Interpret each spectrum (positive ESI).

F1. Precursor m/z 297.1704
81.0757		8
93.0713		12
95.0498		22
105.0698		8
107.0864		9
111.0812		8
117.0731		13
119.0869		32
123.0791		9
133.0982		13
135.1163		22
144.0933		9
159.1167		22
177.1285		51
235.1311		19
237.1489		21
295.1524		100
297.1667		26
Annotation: Tentative composition C16H25O5+. Retention 3.1 min.

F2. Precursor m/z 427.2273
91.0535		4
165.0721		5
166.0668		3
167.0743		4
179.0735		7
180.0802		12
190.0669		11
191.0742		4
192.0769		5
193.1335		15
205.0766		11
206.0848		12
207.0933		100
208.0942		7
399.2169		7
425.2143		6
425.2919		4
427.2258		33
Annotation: [M+H]+ of C25H26N6O, probably Pratosartan, CCCc1nc2c(n1Cc1ccc(-c3ccccc3-c3nn[nH]n3)cc1)C(=O)CCCC2. Likely class: Benzene and substituted derivatives. Retention 3.1 min.
Assigned peaks: 427.2258 = C25H27N6O+ (precursor); 207.0933 = C14H11N2+; 206.0848 = C14H10N2+•; 205.0766 = C14H9N2+; 190.0669 = C14H8N+
Structure candidates for C25H26N6O [M+H]+, most likely first: Pratosartan, CCCc1nc2c(n1Cc1ccc(-c3ccccc3-c3nn[nH]n3)cc1)C(=O)CCCC2 0.79; something else 0.21

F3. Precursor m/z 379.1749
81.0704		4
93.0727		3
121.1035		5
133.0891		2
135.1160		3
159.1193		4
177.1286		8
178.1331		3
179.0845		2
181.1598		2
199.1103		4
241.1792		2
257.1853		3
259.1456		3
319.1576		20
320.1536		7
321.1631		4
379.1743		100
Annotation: C18H28NaO7+; most likely C18H28O7 as [M+Na]+. No structure assigned. Likely class: Carboxylic acids and derivatives. A better scan would help confirm this. Retention 3.2 min.
Assigned peaks: 379.1743 = C18H28NaO7+ (precursor); 319.1576 = C18H23O5+ (loss of H5NaO2); 199.1103 = C12H16NaO+; 181.1598 = C12H21O+; 177.1286 = C12H17O+; 81.0704 = C6H9+

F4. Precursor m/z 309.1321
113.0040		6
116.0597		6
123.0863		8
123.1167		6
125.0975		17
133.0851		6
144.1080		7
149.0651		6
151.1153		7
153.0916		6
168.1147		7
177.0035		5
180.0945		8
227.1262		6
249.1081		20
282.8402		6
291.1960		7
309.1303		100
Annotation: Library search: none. No confident formula. Neutral losses: C2H8NO4P to 168.1147. Low-mass fragments fit 125.0975 C8H13O+, 123.1167 C9H15+. Retention 3.2 min.

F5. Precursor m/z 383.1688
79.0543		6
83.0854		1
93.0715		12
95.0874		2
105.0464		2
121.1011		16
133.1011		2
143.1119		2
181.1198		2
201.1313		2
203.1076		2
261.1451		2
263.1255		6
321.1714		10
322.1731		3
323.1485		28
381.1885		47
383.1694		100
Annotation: C17H28NaO8+; most likely C17H28O8 as [M+Na]+. No structure assigned. Retention 3.2 min.

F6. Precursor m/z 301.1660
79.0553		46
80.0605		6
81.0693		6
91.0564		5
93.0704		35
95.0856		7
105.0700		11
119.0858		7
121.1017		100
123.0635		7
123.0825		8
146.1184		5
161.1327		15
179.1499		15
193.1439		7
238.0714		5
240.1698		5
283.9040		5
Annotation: C15H25O6+; most likely C15H24O6 as [M+H]+. No structure assigned. Retention 3.2 min.
Assigned peaks: 193.1439 = C9H21O4+; 161.1327 = C12H17+; 121.1017 = C9H13+; 119.0858 = C9H11+; 105.0700 = C8H9+; 95.0856 = C7H11+; 93.0704 = C7H9+; 81.0693 = C6H9+; 79.0553 = C6H7+

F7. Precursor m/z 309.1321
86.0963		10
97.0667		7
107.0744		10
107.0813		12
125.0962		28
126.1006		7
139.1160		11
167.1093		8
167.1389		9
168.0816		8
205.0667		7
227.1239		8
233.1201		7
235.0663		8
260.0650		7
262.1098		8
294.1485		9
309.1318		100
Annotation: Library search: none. No confident formula. Low-mass fragments fit 107.0813 C3H11N2O2+, 86.0963 C5H12N+. Commonly read as 86.0963 (leucine or isoleucine immonium), though other structures fit. Retention 3.2 min.

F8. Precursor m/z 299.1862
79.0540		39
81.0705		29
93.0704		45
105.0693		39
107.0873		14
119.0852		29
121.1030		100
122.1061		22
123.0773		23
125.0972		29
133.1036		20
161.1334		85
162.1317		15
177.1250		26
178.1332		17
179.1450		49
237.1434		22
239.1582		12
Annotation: Composition C16H27O5+; not identified further. A better scan would help confirm this. Retention 3.2 min.

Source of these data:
Organism or sample type: Homo sapiens
Acquired on: maXis
Material: feces (swab extract)
Extract: 90% ethanol-water
Dataset: AMG Veg 500 09222016
